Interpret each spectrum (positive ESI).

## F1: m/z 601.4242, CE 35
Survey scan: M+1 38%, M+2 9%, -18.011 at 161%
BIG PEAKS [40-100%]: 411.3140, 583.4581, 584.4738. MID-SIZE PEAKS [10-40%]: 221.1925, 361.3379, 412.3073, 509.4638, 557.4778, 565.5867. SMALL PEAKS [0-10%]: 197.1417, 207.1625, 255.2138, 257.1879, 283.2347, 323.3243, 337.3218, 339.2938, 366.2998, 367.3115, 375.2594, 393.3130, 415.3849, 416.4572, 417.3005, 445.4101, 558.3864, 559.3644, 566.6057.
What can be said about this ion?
Ion formula probably C40H57O4+. This scan alone may not settle the call. Some main peaks are unassigned, so the spectrum may be mixed. Eluted at 94.0 min.

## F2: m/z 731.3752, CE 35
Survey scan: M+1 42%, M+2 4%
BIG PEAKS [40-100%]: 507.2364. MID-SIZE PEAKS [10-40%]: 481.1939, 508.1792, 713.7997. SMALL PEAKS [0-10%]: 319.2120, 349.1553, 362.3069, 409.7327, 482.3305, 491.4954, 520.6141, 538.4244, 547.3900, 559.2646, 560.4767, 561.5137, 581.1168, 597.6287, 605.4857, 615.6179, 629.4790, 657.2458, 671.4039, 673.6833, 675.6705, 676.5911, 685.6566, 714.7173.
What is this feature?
Tentative formulas, best first: C38H55N2O12+ (score 0.20, explains 54%). Eluted at 95.4 min.

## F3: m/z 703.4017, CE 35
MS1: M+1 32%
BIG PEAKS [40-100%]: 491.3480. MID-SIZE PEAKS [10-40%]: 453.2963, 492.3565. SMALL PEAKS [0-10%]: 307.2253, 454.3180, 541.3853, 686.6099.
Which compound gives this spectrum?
Tentative formulas, best first: C34H59N2O13+ (score 0.19, explains 91%). Eluted at 94.9 min.

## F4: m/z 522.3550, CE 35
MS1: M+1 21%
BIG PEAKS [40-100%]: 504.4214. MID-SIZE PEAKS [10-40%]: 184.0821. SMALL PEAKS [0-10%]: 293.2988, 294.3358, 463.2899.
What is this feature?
Ion formula probably C26H53NO7P+. This scan alone may not settle the call. Some main peaks are unassigned, so the spectrum may be mixed. Eluted at 94.1 min.

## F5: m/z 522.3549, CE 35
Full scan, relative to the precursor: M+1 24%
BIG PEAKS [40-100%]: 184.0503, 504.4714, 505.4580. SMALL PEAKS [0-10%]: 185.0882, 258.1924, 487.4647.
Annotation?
Ion formula probably C26H53NO7P+. Some main peaks are unassigned, so the spectrum may be mixed. Eluted at 93.5 min.

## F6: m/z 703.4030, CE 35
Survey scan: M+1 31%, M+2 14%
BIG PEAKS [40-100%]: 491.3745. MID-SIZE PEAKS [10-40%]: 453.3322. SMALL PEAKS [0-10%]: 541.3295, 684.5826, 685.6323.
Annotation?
Tentative formulas, best first: C32H64O14P+ (score 0.64, explains 87%); C37H60NaO11+ (score 0.35, explains 87%). Top candidate: [M+H]+ of C32H63O14P. Assuming C32H64O14P+: fragment formulas: 491.3745 C30H51O5+, 453.3322 C23H50O6P+. Eluted at 94.2 min.

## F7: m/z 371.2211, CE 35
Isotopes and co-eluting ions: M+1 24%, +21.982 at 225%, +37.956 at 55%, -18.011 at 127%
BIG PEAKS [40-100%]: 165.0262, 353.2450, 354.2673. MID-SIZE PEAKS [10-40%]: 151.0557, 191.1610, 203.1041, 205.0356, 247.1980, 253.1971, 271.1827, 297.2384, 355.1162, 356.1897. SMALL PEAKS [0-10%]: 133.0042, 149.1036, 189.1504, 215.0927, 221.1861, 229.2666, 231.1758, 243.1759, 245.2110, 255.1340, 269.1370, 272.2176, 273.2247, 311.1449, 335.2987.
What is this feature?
Ion formula probably C23H31O4+. This scan alone may not settle the call. Some main peaks are unassigned, so the spectrum may be mixed. Eluted at 95.4 min.

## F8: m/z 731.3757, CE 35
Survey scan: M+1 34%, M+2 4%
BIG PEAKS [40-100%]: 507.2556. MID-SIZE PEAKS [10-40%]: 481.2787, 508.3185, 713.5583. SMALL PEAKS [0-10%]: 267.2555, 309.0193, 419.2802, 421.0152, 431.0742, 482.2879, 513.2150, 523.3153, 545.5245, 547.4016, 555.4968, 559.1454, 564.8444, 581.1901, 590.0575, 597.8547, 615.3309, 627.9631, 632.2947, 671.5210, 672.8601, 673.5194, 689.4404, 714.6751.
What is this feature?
Tentative formulas, best first: C41H56NaO10+ (score 0.12, explains 53%). Eluted at 95.4 min.

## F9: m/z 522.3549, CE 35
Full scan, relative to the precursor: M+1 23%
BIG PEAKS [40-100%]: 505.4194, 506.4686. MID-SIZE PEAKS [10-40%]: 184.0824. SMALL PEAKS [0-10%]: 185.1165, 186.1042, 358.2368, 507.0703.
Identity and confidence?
Ion formula probably C26H53NO7P+. This scan alone may not settle the call. Some main peaks are unassigned, so the spectrum may be mixed. Eluted at 93.2 min.

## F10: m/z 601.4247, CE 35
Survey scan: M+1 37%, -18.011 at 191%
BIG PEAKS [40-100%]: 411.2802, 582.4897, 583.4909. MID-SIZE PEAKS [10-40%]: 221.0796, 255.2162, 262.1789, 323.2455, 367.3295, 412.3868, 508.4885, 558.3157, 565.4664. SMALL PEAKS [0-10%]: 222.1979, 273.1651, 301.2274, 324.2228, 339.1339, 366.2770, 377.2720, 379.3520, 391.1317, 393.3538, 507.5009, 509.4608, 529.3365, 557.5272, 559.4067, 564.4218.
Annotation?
Ion formula probably C40H57O4+. This scan alone may not settle the call. Some main peaks are unassigned, so the spectrum may be mixed. Eluted at 93.8 min.

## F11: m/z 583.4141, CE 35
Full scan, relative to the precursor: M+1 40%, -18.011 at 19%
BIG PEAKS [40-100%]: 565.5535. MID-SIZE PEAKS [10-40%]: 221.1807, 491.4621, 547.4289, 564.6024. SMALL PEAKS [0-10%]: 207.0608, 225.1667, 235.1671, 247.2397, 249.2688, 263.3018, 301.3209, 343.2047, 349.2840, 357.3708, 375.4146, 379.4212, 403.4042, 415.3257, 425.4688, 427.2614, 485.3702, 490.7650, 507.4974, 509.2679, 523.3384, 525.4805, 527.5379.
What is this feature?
Ion formula probably C40H55O3+. This ion alone may not settle the call. Some main peaks are unassigned, so the spectrum may be mixed. Eluted at 93.8 min.

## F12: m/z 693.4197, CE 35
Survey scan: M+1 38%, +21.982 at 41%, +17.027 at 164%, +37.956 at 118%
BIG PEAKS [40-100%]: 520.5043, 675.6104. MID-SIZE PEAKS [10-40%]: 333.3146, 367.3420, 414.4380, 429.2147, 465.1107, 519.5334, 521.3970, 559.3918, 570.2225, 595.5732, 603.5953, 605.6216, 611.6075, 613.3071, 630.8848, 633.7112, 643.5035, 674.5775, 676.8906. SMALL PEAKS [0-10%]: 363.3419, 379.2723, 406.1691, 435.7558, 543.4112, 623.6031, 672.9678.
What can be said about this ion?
Ion formula probably C38H61O11+. Some main peaks are unassigned, so the spectrum may be mixed. Eluted at 95.3 min.

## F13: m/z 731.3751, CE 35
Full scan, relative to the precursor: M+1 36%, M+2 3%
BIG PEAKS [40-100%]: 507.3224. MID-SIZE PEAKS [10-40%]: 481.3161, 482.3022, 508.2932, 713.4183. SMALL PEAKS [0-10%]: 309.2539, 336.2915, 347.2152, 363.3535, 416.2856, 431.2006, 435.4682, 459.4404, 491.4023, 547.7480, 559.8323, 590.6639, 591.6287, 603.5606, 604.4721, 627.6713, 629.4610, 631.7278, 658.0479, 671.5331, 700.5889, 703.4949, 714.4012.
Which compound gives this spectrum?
Tentative formulas, best first: C33H60N2NaO12S+ (score 0.24, explains 63%). Eluted at 95.4 min.

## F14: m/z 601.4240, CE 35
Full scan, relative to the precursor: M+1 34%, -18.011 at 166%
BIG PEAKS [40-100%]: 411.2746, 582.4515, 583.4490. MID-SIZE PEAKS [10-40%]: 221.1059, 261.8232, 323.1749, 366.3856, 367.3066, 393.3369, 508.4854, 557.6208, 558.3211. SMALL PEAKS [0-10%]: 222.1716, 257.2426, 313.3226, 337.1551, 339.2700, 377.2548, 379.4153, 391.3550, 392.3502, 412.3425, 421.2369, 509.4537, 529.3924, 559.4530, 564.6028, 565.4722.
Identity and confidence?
Ion formula probably C40H57O4+. This scan alone may not settle the call. Some main peaks are unassigned, so the spectrum may be mixed. Eluted at 93.8 min.

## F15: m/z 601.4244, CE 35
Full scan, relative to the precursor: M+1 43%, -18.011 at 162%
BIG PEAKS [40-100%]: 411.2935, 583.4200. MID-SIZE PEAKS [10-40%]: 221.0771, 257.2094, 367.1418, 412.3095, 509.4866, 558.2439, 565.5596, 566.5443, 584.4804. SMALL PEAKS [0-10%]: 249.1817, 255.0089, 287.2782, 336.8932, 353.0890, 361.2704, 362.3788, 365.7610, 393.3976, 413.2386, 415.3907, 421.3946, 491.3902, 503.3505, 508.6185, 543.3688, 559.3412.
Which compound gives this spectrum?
Ion formula probably C40H57O4+. Eluted at 93.9 min.

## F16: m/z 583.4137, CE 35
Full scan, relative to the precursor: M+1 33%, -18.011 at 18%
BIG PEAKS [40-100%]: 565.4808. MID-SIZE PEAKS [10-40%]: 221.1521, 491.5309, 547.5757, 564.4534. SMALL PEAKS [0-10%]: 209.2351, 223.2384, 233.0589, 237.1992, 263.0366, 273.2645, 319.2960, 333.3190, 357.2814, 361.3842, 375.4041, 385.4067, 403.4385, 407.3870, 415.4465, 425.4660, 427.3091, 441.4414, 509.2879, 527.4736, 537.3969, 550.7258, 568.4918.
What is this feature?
Ion formula probably C40H55O3+. This ion alone may not settle the call. Some main peaks are unassigned, so the spectrum may be mixed. Eluted at 93.8 min.

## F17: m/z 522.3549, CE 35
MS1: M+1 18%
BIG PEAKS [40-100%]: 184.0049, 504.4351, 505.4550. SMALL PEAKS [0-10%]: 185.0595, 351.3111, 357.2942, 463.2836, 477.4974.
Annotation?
Ion formula probably C26H53NO7P+. This scan alone may not settle the call. Some main peaks are unassigned, so the spectrum may be mixed. Eluted at 93.4 min.

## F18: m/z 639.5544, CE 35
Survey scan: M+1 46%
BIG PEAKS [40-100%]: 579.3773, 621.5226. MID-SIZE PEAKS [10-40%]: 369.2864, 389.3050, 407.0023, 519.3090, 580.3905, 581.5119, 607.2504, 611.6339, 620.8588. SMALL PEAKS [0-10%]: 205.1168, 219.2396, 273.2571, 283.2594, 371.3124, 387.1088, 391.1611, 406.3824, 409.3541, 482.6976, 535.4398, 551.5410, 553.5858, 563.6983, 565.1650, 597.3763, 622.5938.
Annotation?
Ion formula probably C39H75O6+. This scan alone may not settle the call. Some main peaks are unassigned, so the spectrum may be mixed. Eluted at 93.2 min.

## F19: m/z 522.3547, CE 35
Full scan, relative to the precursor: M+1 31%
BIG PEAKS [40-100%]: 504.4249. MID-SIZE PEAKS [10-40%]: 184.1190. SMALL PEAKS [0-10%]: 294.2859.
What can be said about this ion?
Ion formula probably C26H53NO7P+. This scan alone may not settle the call. Some main peaks are unassigned, so the spectrum may be mixed. Eluted at 94.0 min.

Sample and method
Listed for the study as a whole: Petroselinum crispum, blank sample
Mass spectrometer: LTQ-FT (Thermo Fisher Scientific)
Sample metadata: cultivar: Paramount; treatment: cultivation shelf grown; organism: Petroselinum crispum; tissue: shoot
Data set: LC-MS analysis of parsley
